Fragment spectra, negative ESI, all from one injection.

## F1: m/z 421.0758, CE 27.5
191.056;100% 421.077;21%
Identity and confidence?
Formula candidates: C12H22O14P- (score 0.54, explains 100%); C19H17O11- (score 0.27, explains 100%). Top candidate: [M-H]- of C12H23O14P.

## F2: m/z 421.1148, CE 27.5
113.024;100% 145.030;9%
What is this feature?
Tentative composition C20H21O10-.
Annotated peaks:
  113.024 = C5H5O3-
  145.030 = C9H5O2-

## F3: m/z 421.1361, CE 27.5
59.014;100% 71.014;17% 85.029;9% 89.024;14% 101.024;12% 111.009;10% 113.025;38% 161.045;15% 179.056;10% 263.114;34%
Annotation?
Tentative composition C17H25O12-.
Annotated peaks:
  59.014 = C2H3O2-
  71.014 = C3H3O2-
  85.029 = C4H5O2-
  89.024 = C3H5O3-
  101.024 = C4H5O3-
  111.009 = C5H3O3-
  113.025 = C5H5O3-
  161.045 = C6H9O5-
  179.056 = C6H11O6-
  263.114 = C11H19O7-

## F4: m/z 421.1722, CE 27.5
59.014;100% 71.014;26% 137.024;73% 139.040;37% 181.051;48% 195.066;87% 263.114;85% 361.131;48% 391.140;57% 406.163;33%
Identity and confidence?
Tentative composition C18H29O11-.
Annotated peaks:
  59.014 = C2H3O2-
  71.014 = C3H3O2-
  137.024 = C7H5O3-
  139.040 = C7H7O3-
  181.051 = C9H9O4-
  195.066 = C10H11O4-
  263.114 = C11H19O7-

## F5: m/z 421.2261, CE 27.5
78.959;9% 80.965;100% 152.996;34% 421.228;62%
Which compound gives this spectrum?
Likely Docusate, CCCCC(CC)COC(=O)CC(C(=O)OCC(CC)CCCC)S(=O)(=O)O or a close isomer (C20H38O7S, [M-H]-). Class: Fatty Acyls.
Ranked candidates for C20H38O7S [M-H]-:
  Docusate, CCCCC(CC)COC(=O)CC(C(=O)OCC(CC)CCCC)S(=O)(=O)O (43%)
  1,4-dioctoxy-1,4-dioxobutane-2-sulfonic acid, CCCCCCCCOC(=O)CC(C(=O)OCCCCCCCC)S(=O)(=O)O (9%)
  2,3-bis(2-ethylhexyl)-2-sulfobutanedioic acid, CCCCC(CC)CC(C(=O)O)C(CC(CC)CCCC)(C(=O)O)S(=O)(=O)O (7%)
  CC(COC(=O)CC(C(=O)OCC(C)CC(C)(C)C)S(=O)(=O)O)CC(C)(C)C (7%)
  2,3-bis(2-methylheptyl)-2-sulfobutanedioic acid, CCCCCC(C)CC(C(=O)O)C(CC(C)CCCCC)(C(=O)O)S(=O)(=O)O (4%)
  not listed (30%)
Annotated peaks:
  80.965 = HO3S-
  421.228 = C20H37O7S- (precursor)

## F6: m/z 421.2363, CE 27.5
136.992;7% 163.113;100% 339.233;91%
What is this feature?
Low-mass fragments fit 163.113 C11H15O-. Formula candidates: C19H37N2O6S- (score 0.12, explains 79%).

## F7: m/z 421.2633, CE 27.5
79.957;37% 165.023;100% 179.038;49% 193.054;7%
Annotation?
Tentative composition C21H41O6S-.
Ranked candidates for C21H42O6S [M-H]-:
  propyl 10-sulfooxyoctadecanoate, CCCCCCCCC(CCCCCCCCC(=O)OCCC)OS(=O)(=O)O (17%)
  2-(17-oxononadecoxy)ethyl hydrogen sulfate, CCC(=O)CCCCCCCCCCCCCCCCOCCOS(=O)(=O)O (9%)
  propan-2-yl 9-sulfooxyoctadecanoate, CCCCCCCCCC(CCCCCCCC(=O)OC(C)C)OS(=O)(=O)O (5%)
  not listed (69%)
Annotated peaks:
  165.023 = C5H9O4S-
  179.038 = C6H11O4S-
  193.054 = C7H13O4S-

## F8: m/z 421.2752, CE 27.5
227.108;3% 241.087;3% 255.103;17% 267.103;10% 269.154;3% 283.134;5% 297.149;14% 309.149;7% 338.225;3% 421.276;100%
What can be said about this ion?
Likely formula C28H38O3 ([M-H]-, ion C28H37O3-).
Annotated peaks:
  227.108 = C15H15O2-
  241.087 = C15H13O3-
  255.103 = C16H15O3-
  267.103 = C17H15O3-
  269.154 = C18H21O2-
  283.134 = C18H19O3-
  297.149 = C19H21O3-
  309.149 = C20H21O3-
  338.225 = C23H30O2-•
  421.276 = C28H37O3- (precursor)

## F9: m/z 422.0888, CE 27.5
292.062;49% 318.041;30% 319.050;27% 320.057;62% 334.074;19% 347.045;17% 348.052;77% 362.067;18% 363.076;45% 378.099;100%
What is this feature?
Tentative composition C22H16NO8-.
Annotated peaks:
  292.062 = C17H10NO4-
  320.057 = C18H10NO5-
  348.052 = C19H10NO6- loss of C3H6O2
  362.067 = C20H12NO6- loss of C2H4O2
  363.076 = C20H13NO6-•
  378.099 = C21H16NO6- loss of CO2

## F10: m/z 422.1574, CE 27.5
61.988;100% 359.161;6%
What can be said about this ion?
Formula candidates: C19H24N3O8- (score 0.46, explains 100%).

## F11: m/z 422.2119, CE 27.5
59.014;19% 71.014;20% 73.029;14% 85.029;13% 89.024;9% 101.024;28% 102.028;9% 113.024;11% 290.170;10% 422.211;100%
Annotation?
Losses from the precursor: C5H8O4 to 290.170. Low-mass fragments fit 113.024 C5H5O3-, 101.024 C4H5O3-, 89.024 C3H5O3-, 85.029 C4H5O2-, 73.029 C3H5O2-, 71.014 C3H3O2-, 59.014 C2H3O2-. Possible markers: 113.024 (hexuronic acid or hexose fragment), 89.024 (lactate).

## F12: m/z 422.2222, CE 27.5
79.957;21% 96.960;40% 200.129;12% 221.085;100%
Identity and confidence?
Formula candidates: C19H36NO7S- (score 0.89, explains 95%). Under C19H36NO7S-: peaks explained: 221.085 C9H17O4S-, 200.129 C10H18NO3-, 96.960 HO4S-.

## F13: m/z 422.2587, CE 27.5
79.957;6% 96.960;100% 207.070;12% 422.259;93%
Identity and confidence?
Formula candidates: C20H40NO6S- (score 0.74, explains 77%). Top candidate: [M-H]- of C20H41NO6S. Under C20H40NO6S-: assigned ions: 207.070 C8H15O4S-, 96.960 HO4S-.

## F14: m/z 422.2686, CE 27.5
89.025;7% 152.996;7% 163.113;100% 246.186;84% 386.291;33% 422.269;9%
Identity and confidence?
Losses from the precursor: HCl to 386.291. Low-mass fragments fit 163.113 C11H15O-, 89.025 C3H5O3-.

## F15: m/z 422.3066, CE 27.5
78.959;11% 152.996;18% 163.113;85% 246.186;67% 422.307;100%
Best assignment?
Likely formula C28H41NO2 ([M-H]-, ion C28H40NO2-). Class: Benzene and substituted derivatives.
Annotated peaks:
  163.113 = C11H15O-
  246.186 = C16H24NO-
  422.307 = C28H40NO2- (precursor)

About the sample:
Organism listed for the study: Coptis chinensis
Acquired on: Q Exactive
Study: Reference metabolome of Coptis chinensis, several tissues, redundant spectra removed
